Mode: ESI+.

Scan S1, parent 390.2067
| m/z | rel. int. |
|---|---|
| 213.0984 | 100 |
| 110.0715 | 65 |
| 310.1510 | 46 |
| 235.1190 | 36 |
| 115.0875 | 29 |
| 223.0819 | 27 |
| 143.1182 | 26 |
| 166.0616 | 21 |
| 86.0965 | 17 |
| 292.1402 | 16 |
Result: Small ions: 143.1182 C7H15N2O+, 115.0875 C5H11N2O+, 110.0715 C5H8N3+, 86.0965 C5H12N+. Often a marker: 110.0715 (histidine immonium), 86.0965 (leucine or isoleucine immonium); isomers are possible. No formula scored well. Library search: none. Elutes at 3.0 min.

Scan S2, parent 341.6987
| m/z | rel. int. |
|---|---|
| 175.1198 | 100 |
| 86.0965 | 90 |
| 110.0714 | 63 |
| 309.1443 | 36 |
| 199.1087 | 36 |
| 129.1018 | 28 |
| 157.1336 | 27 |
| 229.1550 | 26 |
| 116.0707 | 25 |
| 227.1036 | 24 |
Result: Small ions: 116.0707 C5H10NO2+, 110.0714 C5H8N3+, 86.0965 C5H12N+. Often a marker: 110.0714 (histidine immonium), 86.0965 (leucine or isoleucine immonium); isomers are possible. No formula scored well. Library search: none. Elutes at 3.0 min.

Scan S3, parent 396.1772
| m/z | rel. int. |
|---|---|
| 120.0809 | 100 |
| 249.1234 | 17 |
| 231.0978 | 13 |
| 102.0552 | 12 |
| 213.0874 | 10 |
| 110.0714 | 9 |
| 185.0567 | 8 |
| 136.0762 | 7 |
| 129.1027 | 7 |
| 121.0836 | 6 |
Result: [M+H]+ of C18H25N3O7; a weak lead is Phe-Glu-Thr, CC(O)C(NC(=O)C(CCC(=O)O)NC(=O)C(N)Cc1ccccc1)C(=O)O or something close to it. (p = 0.52). Elutes at 3.0 min.
Structure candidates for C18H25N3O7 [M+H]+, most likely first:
  Phe-Glu-Thr, CC(O)C(NC(=O)C(CCC(=O)O)NC(=O)C(N)Cc1ccccc1)C(=O)O, p=40%
  Glu-Phe-Thr, CC(O)C(NC(=O)C(Cc1ccccc1)NC(=O)C(N)CCC(=O)O)C(=O)O, p=20%
  other, p=40%
Assigned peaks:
  m/z 102.0552 C4H8NO2+
  m/z 110.0714 C5H8N3+
  m/z 120.0809 C8H10N+
  m/z 129.1027 C6H13N2O+
  m/z 136.0762 C8H10NO+
  m/z 185.0567 C7H9N2O4+
  m/z 213.0874 C9H13N2O4+
  m/z 231.0978 C9H15N2O5+
  m/z 249.1234 C13H17N2O3+

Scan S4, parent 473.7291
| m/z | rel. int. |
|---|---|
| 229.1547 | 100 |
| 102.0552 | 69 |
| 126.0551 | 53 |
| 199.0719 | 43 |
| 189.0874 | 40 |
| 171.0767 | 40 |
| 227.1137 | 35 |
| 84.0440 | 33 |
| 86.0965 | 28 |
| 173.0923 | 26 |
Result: Small ions: 173.0923 C7H13N2O3+, 171.0767 C7H11N2O3+, 102.0552 C4H8NO2+, 86.0965 C5H12N+, 84.0440 C4H6NO+. Often a marker: 86.0965 (leucine or isoleucine immonium), 84.0440 (glutamate or glutamine fragment); isomers are possible. No formula scored well. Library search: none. Elutes at 3.0 min.

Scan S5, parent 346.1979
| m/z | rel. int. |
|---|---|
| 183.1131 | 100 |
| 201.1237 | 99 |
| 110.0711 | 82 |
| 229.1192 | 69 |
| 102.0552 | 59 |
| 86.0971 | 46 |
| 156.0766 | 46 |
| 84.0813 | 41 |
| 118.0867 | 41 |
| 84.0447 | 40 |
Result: [M+H]+ of C15H27N3O6; a weak lead is Glu-Val-Val, CC(C)C(NC(=O)C(NC(=O)C(N)CCC(=O)O)C(C)C)C(=O)O or something close to it. (p = 0.51). Elutes at 3.0 min.
Structure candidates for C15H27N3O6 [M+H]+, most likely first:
  Glu-Val-Val, CC(C)C(NC(=O)C(NC(=O)C(N)CCC(=O)O)C(C)C)C(=O)O, p=37%
  other, p=63%
Assigned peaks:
  m/z 84.0447 C4H6NO+
  m/z 84.0813 C5H10N+
  m/z 86.0971 C5H12N+
  m/z 102.0552 C4H8NO2+
  m/z 110.0711 C5H8N3+
  m/z 118.0867 C5H12NO2+
  m/z 156.0766 C6H10N3O2+
  m/z 183.1131 C9H15N2O2+
  m/z 201.1237 C9H17N2O3+
  m/z 229.1192 C10H17N2O4+

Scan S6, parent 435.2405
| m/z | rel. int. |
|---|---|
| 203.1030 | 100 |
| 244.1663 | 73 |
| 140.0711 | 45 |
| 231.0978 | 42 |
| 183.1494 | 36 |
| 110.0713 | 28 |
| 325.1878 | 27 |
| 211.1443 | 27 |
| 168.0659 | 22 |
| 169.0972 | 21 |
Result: Likely magnesium adduct ion: MgC15H38N3O8Na+. (p = 0.59). Elutes at 3.1 min.

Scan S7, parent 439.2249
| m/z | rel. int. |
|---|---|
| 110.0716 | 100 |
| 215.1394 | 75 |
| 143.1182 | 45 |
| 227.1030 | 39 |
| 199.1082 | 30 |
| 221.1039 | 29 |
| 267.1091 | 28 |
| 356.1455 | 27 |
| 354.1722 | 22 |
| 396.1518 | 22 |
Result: Small ions: 143.1182 C7H15N2O+. No formula scored well. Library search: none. Elutes at 3.1 min.

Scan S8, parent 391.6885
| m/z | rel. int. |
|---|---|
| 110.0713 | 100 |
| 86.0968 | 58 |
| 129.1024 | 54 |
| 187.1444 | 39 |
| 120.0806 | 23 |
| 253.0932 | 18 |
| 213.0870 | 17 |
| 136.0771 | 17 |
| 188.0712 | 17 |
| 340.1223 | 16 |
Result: Small ions: 120.0806 C8H10N+, 110.0713 C5H8N3+, 86.0968 C5H12N+. Often a marker: 120.0806 (phenylalanine immonium), 110.0713 (histidine immonium), 86.0968 (leucine or isoleucine immonium); isomers are possible. No formula scored well. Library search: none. Elutes at 3.2 min.

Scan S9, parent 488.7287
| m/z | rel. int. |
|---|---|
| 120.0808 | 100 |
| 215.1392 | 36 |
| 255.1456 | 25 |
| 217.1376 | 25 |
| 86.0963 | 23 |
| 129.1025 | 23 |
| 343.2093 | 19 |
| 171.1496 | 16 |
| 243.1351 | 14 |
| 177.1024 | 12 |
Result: Small ions: 171.1496 C9H19N2O+, 129.1025 C6H13N2O+, 120.0808 C8H10N+, 86.0963 C5H12N+. Often a marker: 120.0808 (phenylalanine immonium), 86.0963 (leucine or isoleucine immonium); isomers are possible. No formula scored well. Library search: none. Elutes at 3.2 min.

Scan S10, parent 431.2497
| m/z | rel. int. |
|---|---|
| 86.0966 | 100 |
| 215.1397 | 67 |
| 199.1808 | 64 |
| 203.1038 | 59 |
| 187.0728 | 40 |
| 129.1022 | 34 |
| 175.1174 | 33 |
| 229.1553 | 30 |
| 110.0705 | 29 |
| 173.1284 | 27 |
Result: Ion C19H35N4O7+, likely [M+H]+ of C19H34N4O7; structure open. A better scan would help confirm this. (p = 0.85). Elutes at 3.3 min.
Assigned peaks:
  m/z 86.0966 C5H12N+
  m/z 110.0705 C5H8N3+
  m/z 129.1022 C6H13N2O+
  m/z 173.1284 C8H17N2O2+
  m/z 199.1808 C11H23N2O+
  m/z 203.1038 C8H15N2O4+
  m/z 215.1397 C10H19N2O3+
  m/z 229.1553 C11H21N2O3+

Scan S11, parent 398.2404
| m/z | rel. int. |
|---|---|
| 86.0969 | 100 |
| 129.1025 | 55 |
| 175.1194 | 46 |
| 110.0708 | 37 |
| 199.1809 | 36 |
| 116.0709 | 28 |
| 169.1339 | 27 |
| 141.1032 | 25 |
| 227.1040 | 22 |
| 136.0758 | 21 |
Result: Small ions: 141.1032 C7H13N2O+, 129.1025 C6H13N2O+, 116.0709 C5H10NO2+, 110.0708 C5H8N3+, 86.0969 C5H12N+. Often a marker: 110.0708 (histidine immonium), 86.0969 (leucine or isoleucine immonium); isomers are possible. Formula candidates: C18H32N5O5+ (91% of fragment height). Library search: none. Elutes at 3.3 min.

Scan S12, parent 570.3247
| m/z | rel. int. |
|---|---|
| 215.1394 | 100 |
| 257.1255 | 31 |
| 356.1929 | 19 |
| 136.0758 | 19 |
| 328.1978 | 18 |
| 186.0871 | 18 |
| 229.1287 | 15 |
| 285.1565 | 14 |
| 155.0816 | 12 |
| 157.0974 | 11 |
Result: Ion C25H44N7O8+, likely [M+H]+ of C25H43N7O8; structure open. (p = 0.71). Elutes at 3.3 min.
Assigned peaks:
  m/z 136.0758 C8H10NO+
  m/z 155.0816 C7H11N2O2+
  m/z 157.0974 C7H13N2O2+
  m/z 186.0871 C7H12N3O3+
  m/z 215.1394 C10H19N2O3+
  m/z 229.1287 C7H15N7O2+•
  m/z 257.1255 C10H17N4O4+
  m/z 356.1929 C15H26N5O5+

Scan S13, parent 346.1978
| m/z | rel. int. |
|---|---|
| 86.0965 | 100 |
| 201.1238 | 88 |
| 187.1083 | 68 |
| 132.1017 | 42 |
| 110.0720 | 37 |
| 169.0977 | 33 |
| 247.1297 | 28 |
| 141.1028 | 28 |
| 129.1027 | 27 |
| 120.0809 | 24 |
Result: Ion C15H28N3O6+, likely [M+H]+ of C15H27N3O6; structure open. (p = 0.98). Elutes at 3.4 min.
Structure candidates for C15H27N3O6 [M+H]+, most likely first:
  Val-Asp-Leu, CC(C)CC(NC(=O)C(CC(=O)O)NC(=O)C(N)C(C)C)C(=O)O, p=11%
  other, p=89%
Assigned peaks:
  m/z 86.0965 C5H12N+
  m/z 110.0720 C5H8N3+
  m/z 120.0809 C8H10N+
  m/z 129.1027 C6H13N2O+
  m/z 132.1017 C6H14NO2+
  m/z 141.1028 C7H13N2O+
  m/z 169.0977 C8H13N2O2+
  m/z 187.1083 C8H15N2O3+
  m/z 201.1238 C9H17N2O3+
  m/z 247.1297 C10H19N2O5+

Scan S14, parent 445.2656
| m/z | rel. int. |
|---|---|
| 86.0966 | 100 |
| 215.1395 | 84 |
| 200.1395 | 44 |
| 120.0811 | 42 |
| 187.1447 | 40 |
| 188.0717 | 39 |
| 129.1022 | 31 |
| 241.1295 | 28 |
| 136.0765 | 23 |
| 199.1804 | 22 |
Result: Small ions: 136.0765 C8H10NO+, 120.0811 C8H10N+, 86.0966 C5H12N+. Often a marker: 136.0765 (tyrosine immonium), 120.0811 (phenylalanine immonium), 86.0966 (leucine or isoleucine immonium); isomers are possible. No formula scored well. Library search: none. Elutes at 3.4 min.

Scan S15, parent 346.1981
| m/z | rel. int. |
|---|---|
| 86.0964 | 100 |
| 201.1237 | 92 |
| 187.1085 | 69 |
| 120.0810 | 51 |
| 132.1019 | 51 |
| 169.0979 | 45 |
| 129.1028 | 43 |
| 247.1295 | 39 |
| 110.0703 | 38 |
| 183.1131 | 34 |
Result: [M+H]+ of C15H27N3O6; a weak lead is Leu-Asp-Val, CC(C)CC(N)C(=O)NC(CC(=O)O)C(=O)NC(C(=O)O)C(C)C or something close to it. (p = 0.51). Elutes at 3.4 min.
Assigned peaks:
  m/z 86.0964 C5H12N+
  m/z 120.0810 C8H10N+
  m/z 129.1028 C6H13N2O+
  m/z 132.1019 C6H14NO2+
  m/z 169.0979 C8H13N2O2+
  m/z 183.1131 C9H15N2O2+
  m/z 187.1085 C8H15N2O3+
  m/z 201.1237 C9H17N2O3+
  m/z 247.1295 C10H19N2O5+

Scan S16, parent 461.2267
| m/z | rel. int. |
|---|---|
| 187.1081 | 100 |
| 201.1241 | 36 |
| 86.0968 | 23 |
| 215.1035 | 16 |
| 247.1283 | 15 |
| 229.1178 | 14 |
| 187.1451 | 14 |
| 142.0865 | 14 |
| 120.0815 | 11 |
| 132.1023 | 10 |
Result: Ion C19H33N4O9+, likely [M+H]+ of C19H32N4O9; structure open. (p = 0.80). Elutes at 3.5 min.
Assigned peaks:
  m/z 86.0968 C5H12N+
  m/z 120.0815 C8H10N+
  m/z 132.1023 C6H14NO2+
  m/z 142.0865 C7H12NO2+
  m/z 187.1081 C8H15N2O3+
  m/z 187.1451 C9H19N2O2+
  m/z 201.1241 C9H17N2O3+
  m/z 215.1035 C9H15N2O4+
  m/z 229.1178 C10H17N2O4+
  m/z 247.1283 C10H19N2O5+

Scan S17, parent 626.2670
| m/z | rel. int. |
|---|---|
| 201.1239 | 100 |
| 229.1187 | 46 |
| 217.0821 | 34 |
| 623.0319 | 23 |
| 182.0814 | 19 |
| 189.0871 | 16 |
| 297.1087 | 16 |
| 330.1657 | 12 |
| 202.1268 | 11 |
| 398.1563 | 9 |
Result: [M+H]+ of C27H39N5O12; a weak lead is CC(C)CC(NC(=O)C(N)CC(=O)O)C(=O)NC(C(=O)NC(CC(=O)O)C(=O)NC(Cc1ccc(O)cc1)C(=O)O)C(C)O or something close to it. Likely class: Polypeptides. (p = 0.56). Elutes at 3.5 min.
Structure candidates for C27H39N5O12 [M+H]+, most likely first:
  CC(C)CC(NC(=O)C(N)CC(=O)O)C(=O)NC(C(=O)NC(CC(=O)O)C(=O)NC(Cc1ccc(O)cc1)C(=O)O)C(C)O, p=56%
  other, p=44%
Assigned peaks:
  m/z 182.0814 C9H12NO3+
  m/z 189.0871 C7H13N2O4+
  m/z 201.1239 C9H17N2O3+
  m/z 217.0821 C8H13N2O5+
  m/z 229.1187 C10H17N2O4+
  m/z 297.1087 C13H17N2O6+
  m/z 330.1657 C14H24N3O6+
  m/z 398.1563 C17H24N3O8+

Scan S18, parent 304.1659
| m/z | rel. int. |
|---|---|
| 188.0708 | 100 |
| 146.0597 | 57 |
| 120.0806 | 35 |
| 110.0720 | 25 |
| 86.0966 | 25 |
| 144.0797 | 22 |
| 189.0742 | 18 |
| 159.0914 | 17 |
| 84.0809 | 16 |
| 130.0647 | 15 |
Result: [M+H]+ of C16H21N3O3; a weak lead is Val-trp, CC(C)C(N)C(=O)NC(Cc1c[nH]c2ccccc12)C(=O)O or something close to it. Likely class: Carboxylic acids and derivatives. (p = 0.59). Elutes at 3.5 min.
Structure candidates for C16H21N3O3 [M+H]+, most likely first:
  Val-trp, CC(C)C(N)C(=O)NC(Cc1c[nH]c2ccccc12)C(=O)O, p=59%
  2-(2-aminopentanoylamino)-3-(1H-indol-3-yl)propanoic acid, CCCC(N)C(=O)NC(Cc1c[nH]c2ccccc12)C(=O)O, p=7%
  tryptophylvaline, CC(C)C(NC(=O)C(N)Cc1c[nH]c2ccccc12)C(=O)O, p=4%
  other, p=30%
Assigned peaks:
  m/z 84.0809 C5H10N+
  m/z 86.0966 C5H12N+
  m/z 110.0720 C5H8N3+
  m/z 120.0806 C8H10N+
  m/z 130.0647 C9H8N+
  m/z 146.0597 C9H8NO+
  m/z 159.0914 C10H11N2+
  m/z 188.0708 C11H10NO2+

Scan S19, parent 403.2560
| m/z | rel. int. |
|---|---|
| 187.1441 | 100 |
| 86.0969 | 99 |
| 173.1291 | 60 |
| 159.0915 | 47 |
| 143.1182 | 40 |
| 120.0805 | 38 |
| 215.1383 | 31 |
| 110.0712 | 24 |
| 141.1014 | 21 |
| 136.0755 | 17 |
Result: Ion C18H35N4O6+, likely [M+H]+ of C18H34N4O6; structure open. A better scan would help confirm this. (p = 0.81). Elutes at 3.6 min.
Assigned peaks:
  m/z 86.0969 C5H12N+
  m/z 110.0712 C5H8N3+
  m/z 120.0805 C8H10N+
  m/z 136.0755 C8H10NO+
  m/z 143.1182 C7H15N2O+
  m/z 159.0915 C10H11N2+
  m/z 173.1291 C8H17N2O2+
  m/z 187.1441 C9H19N2O2+
  m/z 215.1383 C10H19N2O3+

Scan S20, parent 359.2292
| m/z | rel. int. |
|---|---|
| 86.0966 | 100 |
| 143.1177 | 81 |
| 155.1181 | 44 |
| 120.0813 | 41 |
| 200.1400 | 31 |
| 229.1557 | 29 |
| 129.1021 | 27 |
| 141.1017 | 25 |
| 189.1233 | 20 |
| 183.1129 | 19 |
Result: Best ion formula, uncertain: C16H31N4O5+. (p = 0.56). Elutes at 3.6 min.
Structure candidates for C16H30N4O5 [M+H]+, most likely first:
  CC(C)CC(NC(=O)CNC(=O)C(CC(C)C)NC(=O)CN)C(=O)O, p=16%
  other, p=84%
Assigned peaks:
  m/z 86.0966 C5H12N+
  m/z 120.0813 C8H10N+
  m/z 129.1021 C6H13N2O+
  m/z 141.1017 C7H13N2O+
  m/z 143.1177 C7H15N2O+
  m/z 155.1181 C8H15N2O+
  m/z 183.1129 C9H15N2O2+
  m/z 189.1233 C8H17N2O3+
  m/z 200.1400 C9H18N3O2+
  m/z 229.1557 C11H21N2O3+

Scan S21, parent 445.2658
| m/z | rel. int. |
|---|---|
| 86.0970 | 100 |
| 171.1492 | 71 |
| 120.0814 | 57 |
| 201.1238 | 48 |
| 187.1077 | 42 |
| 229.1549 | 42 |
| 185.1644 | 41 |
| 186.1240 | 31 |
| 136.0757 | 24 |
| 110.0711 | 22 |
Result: Small ions: 120.0814 C8H10N+, 110.0711 C5H8N3+, 86.0970 C5H12N+. Often a marker: 120.0814 (phenylalanine immonium), 110.0711 (histidine immonium); isomers are possible. Formula candidates: C20H37N4O7+ (96% of fragment height). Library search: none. Elutes at 3.7 min.

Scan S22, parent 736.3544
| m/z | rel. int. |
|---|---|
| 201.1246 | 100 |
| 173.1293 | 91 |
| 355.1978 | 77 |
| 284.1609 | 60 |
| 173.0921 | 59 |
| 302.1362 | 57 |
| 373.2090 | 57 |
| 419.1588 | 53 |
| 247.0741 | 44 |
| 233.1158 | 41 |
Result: Small ions: 173.0921 C7H13N2O3+. No formula scored well. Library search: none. Elutes at 3.7 min.

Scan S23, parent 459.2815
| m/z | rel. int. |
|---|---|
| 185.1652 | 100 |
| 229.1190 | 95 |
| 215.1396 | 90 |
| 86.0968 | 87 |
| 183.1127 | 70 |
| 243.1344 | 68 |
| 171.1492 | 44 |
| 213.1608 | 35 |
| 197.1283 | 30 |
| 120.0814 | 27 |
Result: Ion C21H39N4O7+, likely [M+H]+ of C21H38N4O7; structure open. (p = 0.89). Elutes at 3.7 min.
Assigned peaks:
  m/z 86.0968 C5H12N+
  m/z 120.0814 C8H10N+
  m/z 171.1492 C9H19N2O+
  m/z 183.1127 C9H15N2O2+
  m/z 185.1652 C10H21N2O+
  m/z 197.1283 C10H17N2O2+
  m/z 213.1608 C11H21N2O2+
  m/z 215.1396 C10H19N2O3+
  m/z 229.1190 C10H17N2O4+
  m/z 243.1344 C11H19N2O4+

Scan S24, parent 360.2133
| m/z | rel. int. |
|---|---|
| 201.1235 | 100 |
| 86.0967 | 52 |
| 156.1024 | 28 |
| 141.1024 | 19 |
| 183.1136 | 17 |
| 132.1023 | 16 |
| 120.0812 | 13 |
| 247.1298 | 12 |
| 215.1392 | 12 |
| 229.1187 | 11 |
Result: [M+H]+ of C16H29N3O6; a weak lead is Asp-Leu-Ile, CCC(C)C(NC(=O)C(CC(C)C)NC(=O)C(N)CC(=O)O)C(=O)O or something close to it. Likely class: Polypeptides. (p = 0.51). Elutes at 3.7 min.
Structure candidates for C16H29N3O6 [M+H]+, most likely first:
  Asp-Ile-Ile, CCC(C)C(NC(=O)C(NC(=O)C(N)CC(=O)O)C(C)CC)C(=O)O, p=11%
  Asp-Leu-Ile, CCC(C)C(NC(=O)C(CC(C)C)NC(=O)C(N)CC(=O)O)C(=O)O, p=8%
  Asp-Leu-Leu, CC(C)CC(NC(=O)C(CC(C)C)NC(=O)C(N)CC(=O)O)C(=O)O, p=7%
  Asp-Ile-Leu, CCC(C)C(NC(=O)C(N)CC(=O)O)C(=O)NC(CC(C)C)C(=O)O, p=7%
  other, p=67%
Assigned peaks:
  m/z 86.0967 C5H12N+
  m/z 120.0812 C8H10N+
  m/z 132.1023 C6H14NO2+
  m/z 141.1024 C7H13N2O+
  m/z 156.1024 C8H14NO2+
  m/z 183.1136 C9H15N2O2+
  m/z 201.1235 C9H17N2O3+
  m/z 215.1392 C10H19N2O3+
  m/z 229.1187 C10H17N2O4+
  m/z 247.1298 C10H19N2O5+

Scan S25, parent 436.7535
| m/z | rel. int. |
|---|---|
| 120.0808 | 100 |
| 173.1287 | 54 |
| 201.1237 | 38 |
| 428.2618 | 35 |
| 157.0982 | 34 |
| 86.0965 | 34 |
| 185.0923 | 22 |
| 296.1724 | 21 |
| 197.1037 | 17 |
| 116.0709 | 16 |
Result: Small ions: 120.0808 C8H10N+, 116.0709 C5H10NO2+, 86.0965 C5H12N+. Often a marker: 120.0808 (phenylalanine immonium), 86.0965 (leucine or isoleucine immonium); isomers are possible. No formula scored well. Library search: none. Elutes at 3.8 min.

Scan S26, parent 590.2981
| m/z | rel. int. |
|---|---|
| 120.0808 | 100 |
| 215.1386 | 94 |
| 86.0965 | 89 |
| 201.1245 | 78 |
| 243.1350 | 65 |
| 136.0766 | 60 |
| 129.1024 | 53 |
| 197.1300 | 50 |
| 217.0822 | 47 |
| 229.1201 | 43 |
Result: Small ions: 136.0766 C8H10NO+, 120.0808 C8H10N+, 86.0965 C5H12N+. Often a marker: 136.0766 (tyrosine immonium), 120.0808 (phenylalanine immonium), 86.0965 (leucine or isoleucine immonium); isomers are possible. No formula scored well. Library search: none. Elutes at 3.8 min.

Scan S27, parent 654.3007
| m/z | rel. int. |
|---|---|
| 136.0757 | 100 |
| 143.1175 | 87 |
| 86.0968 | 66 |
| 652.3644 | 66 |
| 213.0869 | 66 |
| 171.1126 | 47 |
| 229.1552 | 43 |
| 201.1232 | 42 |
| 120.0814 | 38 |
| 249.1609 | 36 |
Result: Small ions: 120.0814 C8H10N+, 86.0968 C5H12N+. Often a marker: 120.0814 (phenylalanine immonium), 86.0968 (leucine or isoleucine immonium); isomers are possible. No formula scored well. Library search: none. Elutes at 3.9 min.

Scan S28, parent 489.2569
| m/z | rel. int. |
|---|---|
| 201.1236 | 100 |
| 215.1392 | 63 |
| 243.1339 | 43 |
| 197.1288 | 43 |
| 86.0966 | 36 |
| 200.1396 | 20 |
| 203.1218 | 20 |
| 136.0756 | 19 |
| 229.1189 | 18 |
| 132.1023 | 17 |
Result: Best ion formula, uncertain: C21H37N4O9+. (p = 0.55). Elutes at 3.9 min.
Assigned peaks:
  m/z 86.0966 C5H12N+
  m/z 132.1023 C6H14NO2+
  m/z 136.0756 C8H10NO+
  m/z 197.1288 C10H17N2O2+
  m/z 200.1396 C9H18N3O2+
  m/z 201.1236 C9H17N2O3+
  m/z 215.1392 C10H19N2O3+
  m/z 229.1189 C10H17N2O4+
  m/z 243.1339 C11H19N2O4+

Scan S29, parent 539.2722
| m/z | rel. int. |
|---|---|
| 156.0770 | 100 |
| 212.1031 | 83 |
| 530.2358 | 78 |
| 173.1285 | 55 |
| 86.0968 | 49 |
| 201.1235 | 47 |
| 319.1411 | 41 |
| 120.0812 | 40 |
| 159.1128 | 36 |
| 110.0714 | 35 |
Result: Small ions: 156.0770 C6H10N3O2+, 120.0812 C8H10N+, 110.0714 C5H8N3+, 86.0968 C5H12N+. Often a marker: 120.0812 (phenylalanine immonium), 110.0714 (histidine immonium), 86.0968 (leucine or isoleucine immonium); isomers are possible. No formula scored well. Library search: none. Elutes at 3.9 min.

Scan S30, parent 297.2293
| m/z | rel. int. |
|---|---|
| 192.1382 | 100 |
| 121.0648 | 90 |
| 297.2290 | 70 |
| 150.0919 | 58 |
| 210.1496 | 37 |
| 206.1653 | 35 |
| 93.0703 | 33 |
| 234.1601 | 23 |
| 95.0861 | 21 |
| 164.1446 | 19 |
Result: Neutral losses: C3H9NO2 to 206.1653. Small ions: 164.1446 C11H18N+, 150.0919 C9H12NO+, 95.0861 C7H11+, 93.0703 C7H9+. Formula candidates: C15H29N4O2+ (94% of fragment height). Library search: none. Elutes at 3.9 min.

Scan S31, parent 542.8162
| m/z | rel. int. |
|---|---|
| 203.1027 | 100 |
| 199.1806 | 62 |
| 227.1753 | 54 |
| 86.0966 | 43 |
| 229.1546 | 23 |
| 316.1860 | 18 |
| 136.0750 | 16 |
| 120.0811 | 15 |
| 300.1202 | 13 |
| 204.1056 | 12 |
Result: Small ions: 120.0811 C8H10N+, 86.0966 C5H12N+. Often a marker: 120.0811 (phenylalanine immonium), 86.0966 (leucine or isoleucine immonium); isomers are possible. No formula scored well. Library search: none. Elutes at 3.9 min.

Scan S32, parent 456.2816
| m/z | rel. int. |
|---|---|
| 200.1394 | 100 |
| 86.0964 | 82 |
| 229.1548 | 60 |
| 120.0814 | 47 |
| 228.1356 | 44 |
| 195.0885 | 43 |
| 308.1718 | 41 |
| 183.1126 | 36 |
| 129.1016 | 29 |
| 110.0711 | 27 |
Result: Ion C21H38N5O6+, likely [M+H]+ of C21H37N5O6; structure open. (p = 0.75). Elutes at 3.9 min.
Assigned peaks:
  m/z 86.0964 C5H12N+
  m/z 110.0711 C5H8N3+
  m/z 120.0814 C8H10N+
  m/z 183.1126 C9H15N2O2+
  m/z 195.0885 C8H11N4O2+
  m/z 200.1394 C9H18N3O2+
  m/z 228.1356 C10H18N3O3+
  m/z 229.1548 C11H21N2O3+
  m/z 308.1718 C14H22N5O3+

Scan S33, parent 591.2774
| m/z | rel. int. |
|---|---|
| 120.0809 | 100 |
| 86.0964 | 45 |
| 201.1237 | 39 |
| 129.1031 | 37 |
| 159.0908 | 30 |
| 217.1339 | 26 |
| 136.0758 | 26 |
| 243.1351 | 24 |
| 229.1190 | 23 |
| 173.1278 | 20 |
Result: Small ions: 129.1031 C6H13N2O+, 120.0809 C8H10N+, 86.0964 C5H12N+. Often a marker: 120.0809 (phenylalanine immonium), 86.0964 (leucine or isoleucine immonium); isomers are possible. No formula scored well. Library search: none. Elutes at 4.1 min.

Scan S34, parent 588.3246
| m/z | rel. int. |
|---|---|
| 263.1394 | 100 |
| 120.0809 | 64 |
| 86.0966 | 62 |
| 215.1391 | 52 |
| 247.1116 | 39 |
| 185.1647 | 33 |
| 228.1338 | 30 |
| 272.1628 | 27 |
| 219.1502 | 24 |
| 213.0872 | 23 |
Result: Small ions: 120.0809 C8H10N+, 86.0966 C5H12N+. Often a marker: 120.0809 (phenylalanine immonium), 86.0966 (leucine or isoleucine immonium); isomers are possible. No formula scored well. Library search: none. Elutes at 4.1 min.

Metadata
Species: Kyphosus
Mass spectrometer: maXis
Sample metadata: extract: 50% MeOH/H2O; method: polar C18, ESI positive, DDA, maXis HD; material: gut digesta; gut section: midgut 3
Data set: Fishgut Samples from Kona June 2019
